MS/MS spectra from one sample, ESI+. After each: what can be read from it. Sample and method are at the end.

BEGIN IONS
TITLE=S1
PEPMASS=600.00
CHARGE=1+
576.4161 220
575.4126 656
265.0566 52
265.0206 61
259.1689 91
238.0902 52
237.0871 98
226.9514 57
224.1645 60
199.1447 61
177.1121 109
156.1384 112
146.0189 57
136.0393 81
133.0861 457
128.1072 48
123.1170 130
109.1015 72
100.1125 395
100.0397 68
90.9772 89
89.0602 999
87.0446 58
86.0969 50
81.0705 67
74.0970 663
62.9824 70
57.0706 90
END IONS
By mass alone: 156.1384 C9H18NO+, 133.0861 C6H13O3+, 123.1170 C9H15+, 109.1015 C8H13+, 100.1125 C6H14N+, 100.0397 C4H6NO2+, 89.0602 C4H9O2+, 87.0446 C4H7O2+, 86.0969 C5H12N+, 81.0705 C6H9+, 74.0970 C4H12N+. Possible markers: 133.0861 (polyethylene glycol unit), 89.0602 (polyethylene glycol unit). Observed at 638 s.

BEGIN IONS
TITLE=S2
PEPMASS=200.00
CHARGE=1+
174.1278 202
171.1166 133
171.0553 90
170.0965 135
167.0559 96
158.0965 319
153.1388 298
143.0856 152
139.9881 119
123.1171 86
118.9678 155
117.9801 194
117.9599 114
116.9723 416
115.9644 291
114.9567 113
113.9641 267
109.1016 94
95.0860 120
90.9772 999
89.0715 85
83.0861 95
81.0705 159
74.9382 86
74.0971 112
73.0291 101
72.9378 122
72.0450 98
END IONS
By mass alone: 73.0291 C3H5O2+. Observed at 637 s.

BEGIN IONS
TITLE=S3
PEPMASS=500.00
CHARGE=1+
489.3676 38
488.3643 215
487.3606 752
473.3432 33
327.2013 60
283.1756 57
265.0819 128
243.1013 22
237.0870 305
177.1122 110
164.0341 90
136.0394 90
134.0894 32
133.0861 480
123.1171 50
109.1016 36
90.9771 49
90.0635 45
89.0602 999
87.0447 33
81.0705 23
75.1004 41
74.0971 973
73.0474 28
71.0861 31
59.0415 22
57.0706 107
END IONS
By mass alone: 133.0861 C6H13O3+, 89.0602 C4H9O2+, 74.0971 C4H12N+. Possible markers: 133.0861 (polyethylene glycol unit), 89.0602 (polyethylene glycol unit). Observed at 638 s.

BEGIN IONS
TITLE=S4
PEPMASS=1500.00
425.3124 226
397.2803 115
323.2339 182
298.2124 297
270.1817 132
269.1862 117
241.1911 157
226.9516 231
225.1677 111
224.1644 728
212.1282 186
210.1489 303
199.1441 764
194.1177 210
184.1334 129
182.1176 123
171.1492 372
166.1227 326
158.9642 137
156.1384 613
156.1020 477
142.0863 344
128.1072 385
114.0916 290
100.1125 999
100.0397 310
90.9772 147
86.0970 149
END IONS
By mass alone: 171.1492 C9H19N2O+, 166.1227 C10H16NO+, 156.1384 C9H18NO+, 156.1020 C8H14NO2+, 142.0863 C7H12NO2+, 128.1072 C7H14NO+, 114.0916 C6H12NO+, 100.1125 C6H14N+, 100.0397 C4H6NO2+, 86.0970 C5H12N+. Observed at 637 s.

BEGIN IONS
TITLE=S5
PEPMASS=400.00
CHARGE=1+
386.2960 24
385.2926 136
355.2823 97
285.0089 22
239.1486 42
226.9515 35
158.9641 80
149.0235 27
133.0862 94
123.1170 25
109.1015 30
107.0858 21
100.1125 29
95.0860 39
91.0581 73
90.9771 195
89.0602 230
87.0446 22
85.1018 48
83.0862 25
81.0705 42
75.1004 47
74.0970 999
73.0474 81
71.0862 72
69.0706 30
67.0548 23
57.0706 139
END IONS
Likely siloxane background ion. This scan alone may not settle the call. Observed at 638 s.

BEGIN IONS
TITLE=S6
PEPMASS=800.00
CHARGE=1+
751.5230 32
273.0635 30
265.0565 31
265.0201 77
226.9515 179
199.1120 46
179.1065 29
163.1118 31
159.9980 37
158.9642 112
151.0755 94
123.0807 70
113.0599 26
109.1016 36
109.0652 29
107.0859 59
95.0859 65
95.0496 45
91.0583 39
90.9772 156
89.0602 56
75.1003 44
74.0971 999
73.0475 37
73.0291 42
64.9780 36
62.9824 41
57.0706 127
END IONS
By mass alone: 123.0807 C8H11O+, 107.0859 C8H11+, 95.0859 C7H11+, 89.0602 C4H9O2+, 74.0971 C4H12N+. Observed at 638 s.

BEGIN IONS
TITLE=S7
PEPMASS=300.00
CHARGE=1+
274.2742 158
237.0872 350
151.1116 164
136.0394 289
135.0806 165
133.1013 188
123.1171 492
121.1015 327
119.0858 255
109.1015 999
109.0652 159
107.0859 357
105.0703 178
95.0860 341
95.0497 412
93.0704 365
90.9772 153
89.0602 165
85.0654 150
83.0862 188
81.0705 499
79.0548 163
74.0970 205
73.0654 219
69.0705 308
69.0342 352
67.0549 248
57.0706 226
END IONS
By mass alone: 95.0860 C7H11+, 95.0497 C6H7O+, 93.0704 C7H9+, 89.0602 C4H9O2+, 85.0654 C5H9O+, 83.0862 C6H11+, 81.0705 C6H9+, 79.0548 C6H7+, 74.0970 C4H12N+, 73.0654 C4H9O+, 69.0705 C5H9+, 69.0342 C4H5O+, 67.0549 C5H7+. Possible markers: 89.0602 (polyethylene glycol unit). Observed at 638 s.

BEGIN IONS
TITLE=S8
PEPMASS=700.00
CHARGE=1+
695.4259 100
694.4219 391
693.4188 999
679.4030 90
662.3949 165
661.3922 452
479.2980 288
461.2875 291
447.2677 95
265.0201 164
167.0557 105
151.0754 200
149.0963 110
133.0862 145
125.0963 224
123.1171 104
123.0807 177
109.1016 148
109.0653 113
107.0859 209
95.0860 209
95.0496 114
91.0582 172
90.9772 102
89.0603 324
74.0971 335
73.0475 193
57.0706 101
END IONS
By mass alone: 149.0963 C10H13O+, 133.0862 C6H13O3+, 125.0963 C8H13O+, 123.1171 C9H15+, 123.0807 C8H11O+, 109.1016 C8H13+, 109.0653 C7H9O+, 107.0859 C8H11+, 95.0860 C7H11+, 95.0496 C6H7O+, 89.0603 C4H9O2+, 74.0971 C4H12N+. Possible markers: 89.0603 (polyethylene glycol unit). Observed at 638 s.

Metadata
Acquired on: Q Exactive HF
Preparation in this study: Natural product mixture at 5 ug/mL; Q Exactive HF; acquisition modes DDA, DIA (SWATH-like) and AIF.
Sample metadata: dose: 5 ug/mL; method: data-independent acquisition (DIA/SWATH), Q Exactive HF; material: mixture of natural product standards; run type: standard
Study: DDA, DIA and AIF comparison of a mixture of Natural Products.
